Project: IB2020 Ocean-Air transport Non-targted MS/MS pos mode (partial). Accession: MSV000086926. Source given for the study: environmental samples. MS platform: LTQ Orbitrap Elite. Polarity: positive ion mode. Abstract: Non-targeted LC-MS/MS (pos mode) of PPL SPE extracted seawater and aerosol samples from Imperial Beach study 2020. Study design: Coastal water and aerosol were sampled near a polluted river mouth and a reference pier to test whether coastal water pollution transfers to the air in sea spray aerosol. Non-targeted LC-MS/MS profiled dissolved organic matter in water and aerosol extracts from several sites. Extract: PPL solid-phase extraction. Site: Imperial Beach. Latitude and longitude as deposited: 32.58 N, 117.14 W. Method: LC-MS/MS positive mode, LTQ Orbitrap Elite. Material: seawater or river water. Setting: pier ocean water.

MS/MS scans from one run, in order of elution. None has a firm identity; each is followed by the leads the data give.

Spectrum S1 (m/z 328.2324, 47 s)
strong (>30%): 89.0590 [C4H9O2+] 133.0851 [C6H13O3+] 158.1165 [C8H16NO2+] 177.1113 [C8H17O4+] 283.1736 [C12H27O7+ (loss of C2H7N)]
medium (5-30%): 72.0418 73.0653 [C4H9O+] 90.0627 91.0056 122.9741 134.0891 172.0333 176.1283 [C8H18NO3+] 195.9173 221.8455 231.0003 242.7511 281.2247
Result: Tentative composition C14H34NO7+. Class: Organooxygen compounds.

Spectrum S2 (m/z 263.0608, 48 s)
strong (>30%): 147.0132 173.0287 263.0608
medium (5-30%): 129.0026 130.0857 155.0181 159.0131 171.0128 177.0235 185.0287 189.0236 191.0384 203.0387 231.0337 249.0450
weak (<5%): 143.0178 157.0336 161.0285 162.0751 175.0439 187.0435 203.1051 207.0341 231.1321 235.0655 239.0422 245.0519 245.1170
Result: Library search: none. Formula candidates: C9H16N2O3PS+ 0.13. Losses from the precursor: CO to 235.0655, CH4O to 231.0337, C2H4O2 to 203.0387.

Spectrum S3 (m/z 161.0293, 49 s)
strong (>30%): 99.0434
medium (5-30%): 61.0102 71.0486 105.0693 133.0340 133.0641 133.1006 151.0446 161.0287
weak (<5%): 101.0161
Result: Likely magnesium adduct ion: MgC4H9O5+. This scan alone may not settle the call.

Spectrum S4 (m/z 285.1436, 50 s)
strong (>30%): 285.1433 [C13H21N2O5+ (precursor)]
medium (5-30%): 270.1200 [C12H18N2O5+•]
weak (<5%): 197.0912 [C9H13N2O3+ (loss of C4H8O2)] 225.1225 [C11H17N2O3+ (*N=C1CC(O)(CO)CC(NC=CC)=C1OC)] 226.1303 [C11H18N2O3+•] 239.1024 [C11H15N2O4+ (loss of C2H6O)] 239.1378 [C12H19N2O3+ (loss of CH2O2)] 249.1223 [C13H17N2O3+ (loss of 2 H2O)] 252.1095 [C12H16N2O4+•] 253.1154 267.1331 [C13H19N2O4+ (loss of H2O)] 271.1234
Result: Likely Palythene, CC=CNC1=C(OC)C(=NCC(=O)O)CC(O)(CO)C1 (C13H20N2O5, [M+H]+). Class: Carboxylic acids and derivatives.
Chance of each structure for C13H20N2O5 [M+H]+: Palythene, CC=CNC1=C(OC)C(=NCC(=O)O)CC(O)(CO)C1: 0.74; none of these: 0.26

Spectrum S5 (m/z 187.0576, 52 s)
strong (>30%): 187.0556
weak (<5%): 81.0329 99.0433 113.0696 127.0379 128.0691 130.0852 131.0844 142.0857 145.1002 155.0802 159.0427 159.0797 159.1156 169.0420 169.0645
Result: Reads as inorganic or metal-containing ion. This scan alone may not settle the call.

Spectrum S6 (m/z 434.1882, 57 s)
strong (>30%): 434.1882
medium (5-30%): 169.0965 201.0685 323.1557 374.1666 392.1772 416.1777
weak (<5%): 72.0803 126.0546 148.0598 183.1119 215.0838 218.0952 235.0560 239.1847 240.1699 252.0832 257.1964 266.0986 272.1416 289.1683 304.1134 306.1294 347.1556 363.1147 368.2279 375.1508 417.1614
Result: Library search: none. Formula candidates: C25H28N3O2S+ 0.27. Losses from the precursor: NH3 to 417.1614, C2H2O to 392.1772, C2H4O2 to 374.1666. Fragments with one fitting formula: 169.0965 C8H13N2O2+, 148.0598 C5H10NO4+, 126.0546 C6H8NO2+, 72.0803 C4H10N+.

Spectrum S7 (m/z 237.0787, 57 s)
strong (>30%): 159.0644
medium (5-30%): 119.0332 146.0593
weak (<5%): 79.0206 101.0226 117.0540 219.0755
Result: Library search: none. Formula candidates: C9H17O5S+ 0.87. Top candidate: [M+H]+ of C9H16O5S. Under C9H17O5S+: fragment formulas: 159.0644 C7H11O4+, 119.0332 C4H7O4+, 101.0226 C4H5O3+.

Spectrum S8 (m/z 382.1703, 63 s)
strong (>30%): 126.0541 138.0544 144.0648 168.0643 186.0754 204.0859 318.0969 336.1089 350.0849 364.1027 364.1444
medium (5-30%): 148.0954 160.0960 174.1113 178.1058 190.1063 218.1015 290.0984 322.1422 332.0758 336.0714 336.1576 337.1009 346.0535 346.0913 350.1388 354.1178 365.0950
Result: C15H28NO10+; most likely C15H27NO10 as [M+H]+. No structure assigned.

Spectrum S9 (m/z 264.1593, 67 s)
strong (>30%): 264.1585 [C15H22NO3+ (precursor)]
medium (5-30%): 144.0649 [C6H10NO3+]
weak (<5%): 130.0856 [C6H12NO2+] 190.0705 196.0954 [C10H14NO3+ (loss of C5H8)] 214.1064 218.0807 220.0937 232.0955 232.1163 236.0886 246.0747 246.1101 246.1485 [C15H20NO2+ (loss of H2O)] 247.1072
Result: The ion is C15H22NO3+. This scan alone may not settle the call.

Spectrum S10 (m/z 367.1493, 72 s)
strong (>30%): 229.0961 [C13H13N2O2+] 230.0801 [C13H12NO3+] 247.1067 [C13H15N2O3+] 332.1115 [C17H18NO6+ (loss of H2O + NH3)] 367.1504 [C17H23N2O7+ (precursor)]
medium (5-30%): 130.0645 [C9H8N+] 144.0801 [C10H10N+] 156.0799 [C11H10N+] 184.0747 [C12H10NO+] 188.0698 [C11H10NO2+] 202.0854 [C12H12NO2+] 205.0966 [C11H13N2O2+] 254.0807 [C15H12NO3+] 258.1115 [C15H16NO3+] 271.1054 [C15H15N2O3+ (loss of C2H8O4)] 276.1218 [C15H18NO4+ (loss of C2H5NO3)] 284.0894 [C16H14NO4+ (loss of CH9NO3)] 294.1318 [C15H20NO5+ (loss of C2H3NO2)] 296.0901 [C17H14NO4+ (loss of H9NO3)] 314.1009 [C17H16NO5+ (loss of 2 H2O + NH3)] 321.1073 [C15H17N2O6+ (loss of C2H6O)] 331.0916 331.1287 349.1019 349.1394 350.1213 [C17H20NO7+ (loss of NH3)]
weak (<5%): 228.0648 307.0920 [C14H15N2O6+ (loss of C3H8O)]
Result: [M+H]+ of C17H22N2O7; best candidate, uncertain: Tryptophan 2-C-mannoside, NC(Cc1c(C2OC(CO)C(O)C(O)C2O)[nH]c2ccccc12)C(=O)O.
Chance of each structure for C17H22N2O7 [M+H]+: Tryptophan 2-C-mannoside, NC(Cc1c(C2OC(CO)C(O)C(O)C2O)[nH]c2ccccc12)C(=O)O: 0.60; O=C(O)C1Cc2c([nH]c3ccccc23)C(C(O)C(O)C(O)C(O)CO)N1: 0.10; 1-beta-D-Glucopyranosyl-L-tryptophan, NC(Cc1cn(C2OC(CO)C(O)C(O)C2O)c2ccccc12)C(=O)O: 0.06; none of these: 0.24

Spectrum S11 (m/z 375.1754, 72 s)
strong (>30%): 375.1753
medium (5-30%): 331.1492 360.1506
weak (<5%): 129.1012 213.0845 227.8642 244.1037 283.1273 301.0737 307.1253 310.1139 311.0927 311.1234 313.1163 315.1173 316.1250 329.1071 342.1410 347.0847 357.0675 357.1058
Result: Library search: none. Formula candidates: C16H27N2O8+ 0.45.

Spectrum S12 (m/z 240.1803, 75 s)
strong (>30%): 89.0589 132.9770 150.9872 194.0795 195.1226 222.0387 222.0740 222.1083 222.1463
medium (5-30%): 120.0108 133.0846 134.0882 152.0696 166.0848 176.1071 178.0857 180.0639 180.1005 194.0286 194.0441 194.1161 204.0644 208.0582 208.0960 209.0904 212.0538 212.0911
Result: Tentative composition C10H26NO5+.

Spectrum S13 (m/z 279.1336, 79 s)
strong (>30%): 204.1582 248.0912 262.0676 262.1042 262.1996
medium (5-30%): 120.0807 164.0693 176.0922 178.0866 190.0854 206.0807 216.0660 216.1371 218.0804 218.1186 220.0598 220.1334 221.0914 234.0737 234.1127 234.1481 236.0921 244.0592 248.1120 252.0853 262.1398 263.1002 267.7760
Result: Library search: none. No formula scored well. Losses from the precursor: CH5N to 248.0912, C3H9N to 220.0598. Fragments with one fitting formula: 120.0807 C8H10N+.

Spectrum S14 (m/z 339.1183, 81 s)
strong (>30%): 321.1055 [C15H17N2O6+ (loss of H2O)] 339.1159 [C15H19N2O7+ (precursor)]
medium (5-30%): 277.1171 [C14H17N2O4+ (loss of CH2O3)] 293.1103 303.0962 [C15H15N2O5+ (loss of 2 H2O)] 307.1571 321.1417 322.0916 [C15H16NO7+ (loss of NH3)]
weak (<5%): 160.0954 [C7H14NO3+] 192.0627 232.0954 [C13H14NO3+] 249.1200 250.1053 [C13H16NO4+ (loss of C2H3NO3)] 260.0898 [C14H14NO4+ (loss of CH5NO3)] 275.1034 276.0848 [C14H14NO5+ (loss of CH5NO2)] 276.1220 279.0948 279.1331 293.0738 293.1483 294.0938 295.1270 [C14H19N2O5+ (loss of CO2)] 303.1304 311.1211 311.1668 321.0698 321.1808
Result: C15H19N2O7+; most likely C15H18N2O7 as [M+H]+. No structure assigned.

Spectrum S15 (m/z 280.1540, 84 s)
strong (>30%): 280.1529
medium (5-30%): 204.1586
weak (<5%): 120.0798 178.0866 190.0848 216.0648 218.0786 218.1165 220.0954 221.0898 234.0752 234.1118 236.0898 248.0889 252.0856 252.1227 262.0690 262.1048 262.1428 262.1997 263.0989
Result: Tentative composition C15H22NO4+. This scan alone may not settle the call.

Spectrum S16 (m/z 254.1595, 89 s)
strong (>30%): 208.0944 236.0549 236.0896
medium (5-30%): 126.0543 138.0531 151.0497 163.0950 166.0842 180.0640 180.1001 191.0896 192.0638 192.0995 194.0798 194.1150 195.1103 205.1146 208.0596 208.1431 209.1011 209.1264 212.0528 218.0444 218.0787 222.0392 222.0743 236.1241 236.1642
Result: The ion is C10H24NO6+. This scan alone may not settle the call.

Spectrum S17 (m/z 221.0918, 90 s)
strong (>30%): 175.0858 [C10H11N2O+ (loss of CH2O2)] 221.0918 [C11H13N2O3+ (precursor)]
medium (5-30%): 158.0593 [C10H8NO+ (loss of CH5NO2)] 165.0539 [C9H9O3+ (loss of C2H4N2)]
weak (<5%): 130.0645 [C9H8N+ (loss of C2H5NO3)] 157.0752 179.1057 204.0648 [C11H10NO3+ (loss of NH3)]
Result: [M+H]+ of C11H12N2O3; best candidate, uncertain: Oxindolylalanine, NC(CC1C(=O)Nc2ccccc21)C(=O)O.
Chance of each structure for C11H12N2O3 [M+H]+: Oxindolylalanine, NC(CC1C(=O)Nc2ccccc21)C(=O)O: 0.63; O=C(O)C1CC2c3ccccc3NOC2N1: 0.04; 2-(3-amino-2-oxo-3,4-dihydro-1H-quinolin-4-yl)acetic acid, NC1C(=O)Nc2ccccc2C1CC(=O)O: 0.04; O=C(O)C1CC2(O)c3ccccc3NC2N1: 0.03; none of these: 0.26

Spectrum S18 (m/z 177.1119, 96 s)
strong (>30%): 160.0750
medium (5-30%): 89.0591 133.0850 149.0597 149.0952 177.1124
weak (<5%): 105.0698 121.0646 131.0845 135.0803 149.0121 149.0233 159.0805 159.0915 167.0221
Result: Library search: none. No formula scored well. Fragments with one fitting formula: 133.0850 C6H13O3+, 89.0591 C4H9O2+. Often a marker: 89.0591 (polyethylene glycol unit); isomers are possible.

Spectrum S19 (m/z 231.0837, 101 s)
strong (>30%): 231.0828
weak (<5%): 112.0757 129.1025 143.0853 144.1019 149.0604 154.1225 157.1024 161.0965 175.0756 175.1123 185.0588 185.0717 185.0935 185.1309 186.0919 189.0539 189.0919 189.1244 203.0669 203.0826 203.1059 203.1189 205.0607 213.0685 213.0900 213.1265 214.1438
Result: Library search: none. No formula scored well. Fragments with one fitting formula: 143.0853 C11H11+, 112.0757 C6H10NO+.
